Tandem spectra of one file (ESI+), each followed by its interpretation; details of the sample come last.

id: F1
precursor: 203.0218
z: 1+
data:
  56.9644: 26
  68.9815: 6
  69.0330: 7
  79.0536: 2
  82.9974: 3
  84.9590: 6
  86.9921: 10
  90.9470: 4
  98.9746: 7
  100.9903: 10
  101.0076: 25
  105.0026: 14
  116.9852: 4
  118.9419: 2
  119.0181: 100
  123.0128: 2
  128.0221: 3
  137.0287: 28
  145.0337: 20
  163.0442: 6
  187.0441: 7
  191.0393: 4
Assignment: Likely calcium adduct ion: CaC6H11O5+. A better scan would help confirm this. Estimated probability 0.85. RT 180 s.

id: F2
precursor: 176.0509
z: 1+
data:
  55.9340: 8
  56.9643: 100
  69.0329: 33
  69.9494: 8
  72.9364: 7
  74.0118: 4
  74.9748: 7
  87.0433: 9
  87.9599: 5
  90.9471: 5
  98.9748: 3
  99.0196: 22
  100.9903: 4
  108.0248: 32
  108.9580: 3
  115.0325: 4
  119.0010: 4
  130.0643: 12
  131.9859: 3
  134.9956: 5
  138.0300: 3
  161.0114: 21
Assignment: Fragments with one fitting formula: 130.0643 C9H8N+. RT 180 s.

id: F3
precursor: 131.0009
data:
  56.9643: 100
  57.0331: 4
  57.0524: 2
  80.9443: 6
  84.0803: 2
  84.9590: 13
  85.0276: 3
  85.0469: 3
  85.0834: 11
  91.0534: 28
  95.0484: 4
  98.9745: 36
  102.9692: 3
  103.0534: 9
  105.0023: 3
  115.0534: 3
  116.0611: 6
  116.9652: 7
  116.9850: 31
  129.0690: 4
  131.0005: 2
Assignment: Likely calcium adduct ion: CaC3H7O3+. Estimated probability 0.85. RT 180 s.

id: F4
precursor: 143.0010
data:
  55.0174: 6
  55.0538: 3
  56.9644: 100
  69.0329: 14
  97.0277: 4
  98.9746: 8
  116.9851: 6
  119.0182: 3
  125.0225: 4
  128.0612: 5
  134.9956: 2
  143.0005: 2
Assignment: Likely calcium adduct ion: CaC4H7O3+. Estimated probability 0.73. RT 180 s.

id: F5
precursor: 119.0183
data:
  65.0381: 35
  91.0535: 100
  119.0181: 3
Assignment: Likely magnesium adduct ion: MgC2H7O4+. A better scan would help confirm this. Estimated probability 0.85. RT 181 s.

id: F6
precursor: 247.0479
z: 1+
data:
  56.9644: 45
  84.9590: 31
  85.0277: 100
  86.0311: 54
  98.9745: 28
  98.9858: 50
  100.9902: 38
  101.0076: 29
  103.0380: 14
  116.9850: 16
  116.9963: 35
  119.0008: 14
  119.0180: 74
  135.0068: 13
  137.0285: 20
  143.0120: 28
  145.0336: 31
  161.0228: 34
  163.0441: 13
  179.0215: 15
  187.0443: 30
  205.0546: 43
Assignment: Likely calcium adduct ion: CaC8H15O6+. A better scan would help confirm this. Estimated probability 0.93. RT 181 s.

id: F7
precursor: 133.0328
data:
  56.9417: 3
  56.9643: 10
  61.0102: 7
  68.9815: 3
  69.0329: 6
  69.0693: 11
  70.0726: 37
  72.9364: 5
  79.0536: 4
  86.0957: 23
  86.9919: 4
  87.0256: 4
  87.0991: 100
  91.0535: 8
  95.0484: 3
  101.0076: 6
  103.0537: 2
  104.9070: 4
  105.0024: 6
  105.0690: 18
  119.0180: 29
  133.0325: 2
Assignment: Fragments with one fitting formula: 69.0693 C5H9+, 69.0329 C4H5O+. RT 181 s.

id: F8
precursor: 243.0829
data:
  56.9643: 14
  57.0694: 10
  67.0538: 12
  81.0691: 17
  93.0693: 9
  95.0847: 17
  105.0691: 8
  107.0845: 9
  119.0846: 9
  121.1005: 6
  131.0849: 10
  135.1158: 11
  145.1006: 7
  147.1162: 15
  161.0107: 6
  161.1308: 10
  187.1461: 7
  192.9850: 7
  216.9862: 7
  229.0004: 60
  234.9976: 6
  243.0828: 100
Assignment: Fragments with one fitting formula: 145.1006 C11H13+, 131.0849 C10H11+, 119.0846 C9H11+, 105.0691 C8H9+, 93.0693 C7H9+, 81.0691 C6H9+, 67.0538 C5H7+, 57.0694 C4H9+. RT 181 s.

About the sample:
Organism: Homo sapiens
Acquired on: Orbitrap Fusion Lumos
This injection: material: plasma (NIST RM 8231 suite); extract: cold ethanol protein precipitation; method: C18 HSS T3, positive mode; group: suite 1 material B
Title: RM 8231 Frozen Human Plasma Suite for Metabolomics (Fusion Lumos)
